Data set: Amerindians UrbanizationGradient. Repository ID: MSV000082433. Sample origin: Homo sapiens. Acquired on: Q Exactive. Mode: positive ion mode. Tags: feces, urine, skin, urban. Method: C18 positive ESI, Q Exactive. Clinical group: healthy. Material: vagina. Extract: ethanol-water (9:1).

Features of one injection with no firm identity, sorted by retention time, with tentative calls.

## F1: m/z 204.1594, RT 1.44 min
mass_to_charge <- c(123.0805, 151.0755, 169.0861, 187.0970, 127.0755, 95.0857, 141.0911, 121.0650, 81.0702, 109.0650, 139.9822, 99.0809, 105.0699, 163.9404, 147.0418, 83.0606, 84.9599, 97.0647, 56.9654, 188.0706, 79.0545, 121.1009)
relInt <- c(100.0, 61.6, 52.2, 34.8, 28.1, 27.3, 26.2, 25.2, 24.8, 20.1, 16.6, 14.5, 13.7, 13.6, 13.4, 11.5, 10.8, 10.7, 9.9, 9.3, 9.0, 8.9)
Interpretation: Ion C10H22NO3+, likely [M+NH4]+ of C10H18O3; structure open. Estimated probability 0.86.
Peak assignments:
- 141.0911 C8H13O2+ (C2H9NO lost)
- 127.0755 C7H11O2+ (C3H11NO lost)
- 109.0650 C7H9O+ (C3H13NO2 lost)
- 105.0699 C8H9+ (C2H13NO3 lost)
- 99.0809 C6H11O+ (C4H11NO2 lost)
- 97.0647 C6H9O+ (C4H13NO2 lost)
- 95.0857 C7H11+ (C3H11NO3 lost)
- 81.0702 C6H9+ (C4H13NO3 lost)
- 79.0545 C6H7+ (C4H15NO3 lost)

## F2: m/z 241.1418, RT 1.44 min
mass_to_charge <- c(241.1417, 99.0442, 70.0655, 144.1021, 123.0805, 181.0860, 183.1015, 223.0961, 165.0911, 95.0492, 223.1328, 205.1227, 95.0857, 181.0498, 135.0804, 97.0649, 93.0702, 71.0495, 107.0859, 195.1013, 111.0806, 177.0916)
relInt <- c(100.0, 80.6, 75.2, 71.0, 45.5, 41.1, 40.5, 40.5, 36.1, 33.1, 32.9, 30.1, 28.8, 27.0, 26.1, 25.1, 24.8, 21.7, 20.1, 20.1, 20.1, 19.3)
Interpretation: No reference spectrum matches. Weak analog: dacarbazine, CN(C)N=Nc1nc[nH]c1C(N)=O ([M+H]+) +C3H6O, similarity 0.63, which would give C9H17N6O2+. No confident formula. By mass alone: 111.0806 C7H11O+, 99.0442 C5H7O2+, 97.0649 C6H9O+, 95.0857 C7H11+, 95.0492 C6H7O+, 93.0702 C7H9+, 71.0495 C4H7O+, 70.0655 C4H8N+. Possible markers: 70.0655 (proline immonium).

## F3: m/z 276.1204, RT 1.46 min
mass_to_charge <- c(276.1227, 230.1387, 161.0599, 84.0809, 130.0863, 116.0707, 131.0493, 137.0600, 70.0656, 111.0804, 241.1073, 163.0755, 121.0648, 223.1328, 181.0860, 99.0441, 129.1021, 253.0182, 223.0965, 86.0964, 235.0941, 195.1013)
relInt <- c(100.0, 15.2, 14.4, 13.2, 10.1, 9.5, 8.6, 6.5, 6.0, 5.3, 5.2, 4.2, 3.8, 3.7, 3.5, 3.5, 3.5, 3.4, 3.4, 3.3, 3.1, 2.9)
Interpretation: Tentative composition C15H18NO4+. Estimated probability 0.69.
Peak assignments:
- 276.1227 C15H18NO4+ (precursor)
- 223.0965 C12H15O4+ (C3H3N lost)
- 195.1013 C11H15O3+ (C4H3NO lost)
- 181.0860 C10H13O3+ (C5H5NO lost)
- 163.0755 C10H11O2+ (C5H7NO2 lost)
- 161.0599 C10H9O2+ (C5H9NO2 lost)
- 137.0600 C8H9O2+ (C7H9NO2 lost)
- 131.0493 C9H7O+ (C6H11NO3 lost)
- 130.0863 C6H12NO2+ (C9H6O2 lost)
- 121.0648 C8H9O+ (C7H9NO3 lost)
- 116.0707 C5H10NO2+ (C10H8O2 lost)
- 111.0804 C7H11O+ (C8H7NO3 lost)
- 99.0441 C5H7O2+ (C10H11NO2 lost)
- 86.0964 C5H12N+ (C10H6O4 lost)
- 84.0809 C5H10N+ (C10H8O4 lost)
- 70.0656 C4H8N+

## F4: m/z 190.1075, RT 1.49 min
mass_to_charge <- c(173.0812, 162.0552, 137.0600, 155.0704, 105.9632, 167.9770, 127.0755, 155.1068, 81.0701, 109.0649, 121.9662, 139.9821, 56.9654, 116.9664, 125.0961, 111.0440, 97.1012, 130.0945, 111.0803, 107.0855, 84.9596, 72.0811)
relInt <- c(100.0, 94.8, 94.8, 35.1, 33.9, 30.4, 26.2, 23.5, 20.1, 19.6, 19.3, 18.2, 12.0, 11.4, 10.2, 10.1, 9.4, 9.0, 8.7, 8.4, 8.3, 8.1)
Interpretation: Ion C8H16NO4+, likely [M+NH4]+ of C8H12O4; structure open. Estimated probability 0.88.
Peak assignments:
- 173.0812 C8H13O4+ (NH3 lost)
- 155.0704 C8H11O3+ (H2O + NH3 lost)
- 137.0600 C8H9O2+ (2 H2O + NH3 lost)
- 127.0755 C7H11O2+ (CH5NO2 lost)
- 111.0803 C7H11O+ (CH5NO3 lost)
- 111.0440 C6H7O2+ (C2H9NO2 lost)
- 109.0649 C7H9O+ (CH7NO3 lost)
- 97.1012 C7H13+ (CH3NO4 lost)
- 81.0701 C6H9+ (C2H7NO4 lost)

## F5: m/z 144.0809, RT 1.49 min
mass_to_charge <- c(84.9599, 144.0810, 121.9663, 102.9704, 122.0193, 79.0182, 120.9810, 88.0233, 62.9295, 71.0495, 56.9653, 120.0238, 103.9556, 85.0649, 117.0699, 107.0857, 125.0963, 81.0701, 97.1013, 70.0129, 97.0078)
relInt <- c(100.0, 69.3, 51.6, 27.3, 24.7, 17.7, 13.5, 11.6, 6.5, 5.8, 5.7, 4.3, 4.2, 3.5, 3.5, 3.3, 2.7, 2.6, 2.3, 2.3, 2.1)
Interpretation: Tentative composition C10H10N+. This scan alone may not settle the call. Some main peaks are unassigned, so the spectrum may be mixed.

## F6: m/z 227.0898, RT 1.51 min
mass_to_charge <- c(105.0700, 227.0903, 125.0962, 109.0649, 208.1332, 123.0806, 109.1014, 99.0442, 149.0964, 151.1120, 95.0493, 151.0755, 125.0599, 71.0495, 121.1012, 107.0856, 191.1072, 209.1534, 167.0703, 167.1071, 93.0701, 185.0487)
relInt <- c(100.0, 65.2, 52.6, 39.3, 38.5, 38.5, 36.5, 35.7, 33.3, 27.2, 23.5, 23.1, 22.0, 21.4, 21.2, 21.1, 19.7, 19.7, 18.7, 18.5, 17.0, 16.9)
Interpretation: Ion C9H16NaO5+, likely [M+Na]+ of C9H16O5; structure open. Another ion of the same compound would help confirm this. Estimated probability 0.79.
Peak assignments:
- 227.0903 C9H16NaO5+ (precursor)
- 167.0703 C9H11O3+ (H5NaO2 lost)
- 151.0755 C9H11O2+ (H5NaO3 lost)
- 125.0599 C7H9O2+ (C2H7NaO3 lost)
- 109.1014 C8H13+ (CH3NaO5 lost)
- 109.0649 C7H9O+ (C2H7NaO4 lost)
- 107.0856 C8H11+ (CH5NaO5 lost)
- 105.0700 C8H9+ (CH7NaO5 lost)
- 99.0442 C5H7O2+ (C4H9NaO3 lost)
- 95.0493 C6H7O+ (C3H9NaO4 lost)
- 93.0701 C7H9+ (C2H7NaO5 lost)
- 71.0495 C4H7O+ (C5H9NaO4 lost)

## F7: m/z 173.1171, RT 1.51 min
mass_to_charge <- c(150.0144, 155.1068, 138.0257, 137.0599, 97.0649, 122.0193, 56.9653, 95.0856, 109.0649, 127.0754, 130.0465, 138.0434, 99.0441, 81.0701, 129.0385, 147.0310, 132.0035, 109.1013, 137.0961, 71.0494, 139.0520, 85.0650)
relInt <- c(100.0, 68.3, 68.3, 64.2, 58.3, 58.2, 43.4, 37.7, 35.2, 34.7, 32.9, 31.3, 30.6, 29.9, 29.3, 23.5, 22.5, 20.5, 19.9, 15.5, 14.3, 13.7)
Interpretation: Ion C9H17O3+, likely [M+H]+ of C9H16O3; structure open. Some main peaks are unassigned, so the spectrum may be mixed.

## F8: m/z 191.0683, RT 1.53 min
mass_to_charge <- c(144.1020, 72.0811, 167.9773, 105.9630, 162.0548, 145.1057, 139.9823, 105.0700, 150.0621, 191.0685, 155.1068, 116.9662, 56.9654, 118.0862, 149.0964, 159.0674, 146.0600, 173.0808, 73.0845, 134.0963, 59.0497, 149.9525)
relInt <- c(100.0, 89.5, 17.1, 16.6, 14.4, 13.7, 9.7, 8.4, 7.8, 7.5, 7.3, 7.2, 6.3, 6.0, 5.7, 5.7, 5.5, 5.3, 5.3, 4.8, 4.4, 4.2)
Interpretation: Tentative composition C9H12NaO3+. This scan alone may not settle the call. Some main peaks are unassigned, so the spectrum may be mixed.

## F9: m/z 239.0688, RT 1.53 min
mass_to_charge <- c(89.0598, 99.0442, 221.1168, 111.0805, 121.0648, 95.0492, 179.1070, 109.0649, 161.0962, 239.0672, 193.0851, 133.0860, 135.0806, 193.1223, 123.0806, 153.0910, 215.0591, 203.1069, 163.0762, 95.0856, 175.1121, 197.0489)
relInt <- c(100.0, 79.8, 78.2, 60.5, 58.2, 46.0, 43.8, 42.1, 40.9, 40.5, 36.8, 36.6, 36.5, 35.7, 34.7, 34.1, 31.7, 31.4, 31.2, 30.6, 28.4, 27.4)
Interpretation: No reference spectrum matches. No confident formula. By mass alone: 135.0806 C9H11O+, 111.0805 C7H11O+, 109.0649 C7H9O+, 99.0442 C5H7O2+, 95.0856 C7H11+, 95.0492 C6H7O+, 89.0598 C4H9O2+. Possible markers: 89.0598 (polyethylene glycol unit).

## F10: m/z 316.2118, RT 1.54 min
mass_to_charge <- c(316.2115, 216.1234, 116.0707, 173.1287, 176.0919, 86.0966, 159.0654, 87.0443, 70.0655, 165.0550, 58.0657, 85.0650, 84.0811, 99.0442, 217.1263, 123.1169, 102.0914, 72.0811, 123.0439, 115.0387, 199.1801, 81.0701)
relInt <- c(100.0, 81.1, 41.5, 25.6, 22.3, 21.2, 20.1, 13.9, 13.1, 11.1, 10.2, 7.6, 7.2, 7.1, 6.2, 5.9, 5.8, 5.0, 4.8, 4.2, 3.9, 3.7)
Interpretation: Tentatively COC(=O)CCC(=O)OCCN1C(C)(C)CC(O)CC1(C)C (C16H29NO5, [M+H]+). Estimated probability 0.62.
Peak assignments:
- 316.2115 C16H30NO5+ (precursor)
- 216.1234 C10H18NO4+ (C6H12O lost)
- 176.0919 C7H14NO4+ (C9H16O lost)
- 165.0550 C9H9O3+ (C7H21NO2 lost)
- 159.0654 C7H11O4+ (C9H19NO lost)
- 123.1169 C9H15+ (C7H15NO5 lost)
- 123.0439 C7H7O2+ (C9H23NO3 lost)
- 116.0707 C5H10NO2+
- 115.0387 C5H7O3+
- 102.0914 C5H12NO+
- 99.0442 C5H7O2+
- 87.0443 C4H7O2+
- 86.0966 C5H12N+
- 85.0650 C5H9O+
- 84.0811 C5H10N+
- 81.0701 C6H9+
- 72.0811 C4H10N+
- 70.0655 C4H8N+
- 58.0657 C3H8N+
Candidates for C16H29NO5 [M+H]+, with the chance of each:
- COC(=O)CCC(=O)OCCN1C(C)(C)CC(O)CC1(C)C: 0.62
- C=C(CC(=O)OC)OOCCN1C(C)(C)CC(O)CC1(C)C: 0.07
- COC(=O)CCC(=O)OCCN1C(C)(C)CCC(O)C1(C)C: 0.03
- none of these: 0.28

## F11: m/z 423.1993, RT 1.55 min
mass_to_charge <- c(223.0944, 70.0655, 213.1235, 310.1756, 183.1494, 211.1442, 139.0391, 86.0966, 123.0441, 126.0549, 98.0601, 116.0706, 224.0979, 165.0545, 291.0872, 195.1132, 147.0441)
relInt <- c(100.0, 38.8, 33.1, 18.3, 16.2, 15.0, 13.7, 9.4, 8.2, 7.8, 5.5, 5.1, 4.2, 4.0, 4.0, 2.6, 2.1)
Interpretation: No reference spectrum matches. No confident formula. By mass alone: 139.0391 C7H7O3+, 123.0441 C7H7O2+, 116.0706 C5H10NO2+, 98.0601 C5H8NO+, 86.0966 C5H12N+, 70.0655 C4H8N+. Possible markers: 70.0655 (proline immonium).

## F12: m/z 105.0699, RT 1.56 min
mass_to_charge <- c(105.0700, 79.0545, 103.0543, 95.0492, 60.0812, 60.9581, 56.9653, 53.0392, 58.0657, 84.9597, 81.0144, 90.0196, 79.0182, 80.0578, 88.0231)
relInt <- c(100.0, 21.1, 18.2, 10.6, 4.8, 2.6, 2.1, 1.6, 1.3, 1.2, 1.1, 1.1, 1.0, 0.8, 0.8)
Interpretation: The ion is C8H9+. This scan alone may not settle the call.

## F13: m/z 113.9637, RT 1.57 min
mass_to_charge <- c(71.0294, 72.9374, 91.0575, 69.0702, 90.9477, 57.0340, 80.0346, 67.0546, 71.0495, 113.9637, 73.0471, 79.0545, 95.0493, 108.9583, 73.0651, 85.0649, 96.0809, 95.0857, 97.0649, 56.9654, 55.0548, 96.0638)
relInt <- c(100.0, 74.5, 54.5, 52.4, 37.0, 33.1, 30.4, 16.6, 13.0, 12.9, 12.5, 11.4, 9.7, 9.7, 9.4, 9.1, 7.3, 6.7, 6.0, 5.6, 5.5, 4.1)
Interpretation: Likely iron adduct ion: FeC2H4NO+. This scan alone may not settle the call. Estimated probability 0.95.

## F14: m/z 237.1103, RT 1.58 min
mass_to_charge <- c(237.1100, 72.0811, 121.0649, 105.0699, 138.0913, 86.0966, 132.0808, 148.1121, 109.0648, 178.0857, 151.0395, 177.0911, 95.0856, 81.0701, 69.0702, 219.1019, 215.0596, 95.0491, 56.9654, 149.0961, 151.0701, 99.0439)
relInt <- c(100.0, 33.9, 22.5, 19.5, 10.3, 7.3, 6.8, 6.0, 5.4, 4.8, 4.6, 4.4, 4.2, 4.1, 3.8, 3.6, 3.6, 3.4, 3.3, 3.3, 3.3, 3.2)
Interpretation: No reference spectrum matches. No confident formula. By mass alone: 132.0808 C9H10N+, 121.0649 C8H9O+, 109.0648 C7H9O+, 105.0699 C8H9+, 95.0856 C7H11+, 95.0491 C6H7O+, 86.0966 C5H12N+, 81.0701 C6H9+, 72.0811 C4H10N+, 69.0702 C5H9+. Possible markers: 86.0966 (leucine or isoleucine immonium).

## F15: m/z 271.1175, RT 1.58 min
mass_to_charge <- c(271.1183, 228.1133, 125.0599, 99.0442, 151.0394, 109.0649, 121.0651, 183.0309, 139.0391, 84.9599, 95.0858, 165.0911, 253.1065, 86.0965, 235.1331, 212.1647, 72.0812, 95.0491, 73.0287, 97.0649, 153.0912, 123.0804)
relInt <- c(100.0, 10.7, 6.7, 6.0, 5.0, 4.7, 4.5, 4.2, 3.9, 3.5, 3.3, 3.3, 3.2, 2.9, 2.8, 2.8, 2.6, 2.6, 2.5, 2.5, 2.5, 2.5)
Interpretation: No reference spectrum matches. No confident formula. Losses from the precursor: H2O to 253.1065, C6H10O4 to 125.0599, C6H10O5 to 109.0649, C6H8O6 to 95.0858. By mass alone: 139.0391 C7H7O3+, 125.0599 C7H9O2+, 121.0651 C8H9O+, 109.0649 C7H9O+, 99.0442 C5H7O2+, 97.0649 C6H9O+, 95.0858 C7H11+, 86.0965 C5H12N+, 73.0287 C3H5O2+, 72.0812 C4H10N+. Possible markers: 86.0965 (leucine or isoleucine immonium).

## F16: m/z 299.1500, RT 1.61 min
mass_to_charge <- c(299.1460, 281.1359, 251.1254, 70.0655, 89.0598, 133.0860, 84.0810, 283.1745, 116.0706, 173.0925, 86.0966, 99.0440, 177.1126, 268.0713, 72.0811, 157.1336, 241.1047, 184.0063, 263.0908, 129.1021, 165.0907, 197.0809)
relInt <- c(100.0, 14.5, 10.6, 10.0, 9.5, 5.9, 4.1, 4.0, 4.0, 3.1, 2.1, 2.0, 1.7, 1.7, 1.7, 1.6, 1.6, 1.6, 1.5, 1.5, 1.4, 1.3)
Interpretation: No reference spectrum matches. No confident formula. By mass alone: 116.0706 C5H10NO2+, 89.0598 C4H9O2+, 86.0966 C5H12N+, 84.0810 C5H10N+, 72.0811 C4H10N+, 70.0655 C4H8N+. Possible markers: 89.0598 (polyethylene glycol unit), 84.0810 (lysine or pipecolate immonium), 70.0655 (proline immonium).

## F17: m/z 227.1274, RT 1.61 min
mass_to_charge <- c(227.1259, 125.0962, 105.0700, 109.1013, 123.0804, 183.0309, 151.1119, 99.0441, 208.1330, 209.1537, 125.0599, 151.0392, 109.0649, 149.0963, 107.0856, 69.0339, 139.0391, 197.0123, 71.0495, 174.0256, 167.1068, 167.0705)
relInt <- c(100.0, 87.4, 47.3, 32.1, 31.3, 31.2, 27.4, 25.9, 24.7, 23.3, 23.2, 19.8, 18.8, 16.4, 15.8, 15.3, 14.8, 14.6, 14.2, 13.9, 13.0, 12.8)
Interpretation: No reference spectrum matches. Ranked ion formulas (unconfirmed): C12H19O4+ (score 0.85, explains 72%). If right, neutral C12H18O4, [M+H]+. Under C12H19O4+: fragment formulas: 167.1068 C10H15O2+, 167.0705 C9H11O3+, 151.1119 C10H15O+, 149.0963 C10H13O+, 139.0391 C7H7O3+, 125.0599 C7H9O2+, 109.1013 C8H13+, 109.0649 C7H9O+, 107.0856 C8H11+, 105.0700 C8H9+, 99.0441 C5H7O2+, 71.0495 C4H7O+, 69.0339 C4H5O+. Losses from the precursor: C2H4O2 to 167.1068.

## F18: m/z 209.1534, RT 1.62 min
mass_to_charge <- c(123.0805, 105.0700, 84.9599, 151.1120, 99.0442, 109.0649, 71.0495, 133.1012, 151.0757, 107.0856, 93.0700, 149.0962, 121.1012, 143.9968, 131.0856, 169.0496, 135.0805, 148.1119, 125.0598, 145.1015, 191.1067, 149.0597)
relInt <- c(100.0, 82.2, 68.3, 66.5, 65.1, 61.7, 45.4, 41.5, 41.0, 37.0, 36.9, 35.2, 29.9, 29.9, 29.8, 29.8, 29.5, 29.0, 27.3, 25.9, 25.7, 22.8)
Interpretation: Ion C13H21O2+, likely [M+H]+ of C13H20O2; structure open. Estimated probability 0.81.
Peak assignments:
- 151.1120 C10H15O+ (C3H6O lost)
- 151.0757 C9H11O2+ (C4H10 lost)
- 149.0962 C10H13O+ (C3H8O lost)
- 145.1015 C11H13+ (C2H8O2 lost)
- 135.0805 C9H11O+ (C4H10O lost)
- 131.0856 C10H11+ (C3H10O2 lost)
- 125.0598 C7H9O2+ (C6H12 lost)
- 109.0649 C7H9O+ (C6H12O lost)
- 107.0856 C8H11+ (C5H10O2 lost)
- 105.0700 C8H9+ (C5H12O2 lost)
- 99.0442 C5H7O2+ (C8H14 lost)
- 93.0700 C7H9+ (C6H12O2 lost)
- 71.0495 C4H7O+ (C9H14O lost)

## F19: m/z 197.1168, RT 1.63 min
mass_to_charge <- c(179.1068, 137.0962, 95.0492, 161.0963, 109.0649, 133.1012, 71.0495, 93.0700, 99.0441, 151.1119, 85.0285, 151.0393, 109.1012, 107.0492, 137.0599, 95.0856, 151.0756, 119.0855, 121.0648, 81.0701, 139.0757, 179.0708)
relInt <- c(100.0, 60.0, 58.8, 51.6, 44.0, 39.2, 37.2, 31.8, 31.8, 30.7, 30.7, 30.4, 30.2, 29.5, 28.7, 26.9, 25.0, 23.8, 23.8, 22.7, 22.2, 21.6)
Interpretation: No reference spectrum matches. No confident formula. Losses from the precursor: H2O to 179.1068, 2 H2O to 161.0963, CH2O2 to 151.1119, C2H4O2 to 137.0962. By mass alone: 151.1119 C10H15O+, 137.0962 C9H13O+, 121.0648 C8H9O+, 119.0855 C9H11+, 109.1012 C8H13+, 109.0649 C7H9O+, 107.0492 C7H7O+, 99.0441 C5H7O2+, 95.0856 C7H11+, 95.0492 C6H7O+, 93.0700 C7H9+, 85.0285 C4H5O2+, 81.0701 C6H9+, 71.0495 C4H7O+.

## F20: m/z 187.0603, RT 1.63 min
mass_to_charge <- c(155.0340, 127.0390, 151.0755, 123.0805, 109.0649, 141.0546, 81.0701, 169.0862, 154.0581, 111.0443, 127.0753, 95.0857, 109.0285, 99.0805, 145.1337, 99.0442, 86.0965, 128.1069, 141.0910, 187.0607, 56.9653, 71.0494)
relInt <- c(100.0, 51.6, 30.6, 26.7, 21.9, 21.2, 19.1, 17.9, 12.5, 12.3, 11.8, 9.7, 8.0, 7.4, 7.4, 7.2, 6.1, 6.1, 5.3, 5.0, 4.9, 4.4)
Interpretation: Ion C8H11O5+, likely [M+H]+ of C8H10O5; structure open. Estimated probability 0.80.
Peak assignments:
- 187.0607 C8H11O5+ (precursor)
- 155.0340 C7H7O4+ (CH4O lost)
- 141.0546 C7H9O3+ (CH2O2 lost)
- 127.0390 C6H7O3+ (C2H4O2 lost)
- 111.0443 C6H7O2+ (C2H4O3 lost)
- 109.0649 C7H9O+ (CH2O4 lost)
- 109.0285 C6H5O2+ (C2H6O3 lost)
- 99.0805 C6H11O+ (C2O4 lost)
- 99.0442 C5H7O2+ (C3H4O3 lost)
- 81.0701 C6H9+ (C2H2O5 lost)
- 71.0494 C4H7O+ (C4H4O4 lost)
Candidates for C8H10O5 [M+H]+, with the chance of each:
- methyl 2-(3-methoxy-5-oxo-2H-furan-2-yl)acetate, COC(=O)CC1OC(=O)C=C1OC: 0.18
- none of these: 0.82

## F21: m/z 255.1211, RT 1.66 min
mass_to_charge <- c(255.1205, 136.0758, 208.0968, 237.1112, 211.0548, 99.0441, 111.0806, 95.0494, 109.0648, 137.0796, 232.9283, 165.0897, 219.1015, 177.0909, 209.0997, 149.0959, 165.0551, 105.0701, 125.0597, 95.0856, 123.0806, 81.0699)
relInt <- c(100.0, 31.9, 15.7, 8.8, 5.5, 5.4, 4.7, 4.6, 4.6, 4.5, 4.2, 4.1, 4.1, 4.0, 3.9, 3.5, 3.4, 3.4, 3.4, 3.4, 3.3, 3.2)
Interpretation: Tentative composition C11H20NaO5+. This scan alone may not settle the call.

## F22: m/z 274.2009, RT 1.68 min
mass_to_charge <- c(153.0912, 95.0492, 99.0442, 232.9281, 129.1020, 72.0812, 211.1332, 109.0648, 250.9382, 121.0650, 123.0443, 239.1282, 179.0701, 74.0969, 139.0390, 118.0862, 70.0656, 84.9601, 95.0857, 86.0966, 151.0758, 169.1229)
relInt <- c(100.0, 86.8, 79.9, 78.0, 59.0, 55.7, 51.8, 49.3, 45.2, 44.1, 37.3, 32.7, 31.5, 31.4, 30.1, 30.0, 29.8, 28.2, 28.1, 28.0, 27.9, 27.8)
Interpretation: The ion is C14H28NO4+. This scan alone may not settle the call. Estimated probability 0.93.
Peak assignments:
- 211.1332 C12H19O3+ (C2H9NO lost)
- 169.1229 C10H17O2+ (C4H11NO2 lost)
- 139.0390 C7H7O3+ (C7H21NO lost)
- 123.0443 C7H7O2+ (C7H21NO2 lost)
- 121.0650 C8H9O+ (C6H19NO3 lost)
- 109.0648 C7H9O+ (C7H19NO3 lost)
- 99.0442 C5H7O2+ (C9H21NO2 lost)
- 95.0857 C7H11+ (C7H17NO4 lost)
- 95.0492 C6H7O+ (C8H21NO3 lost)
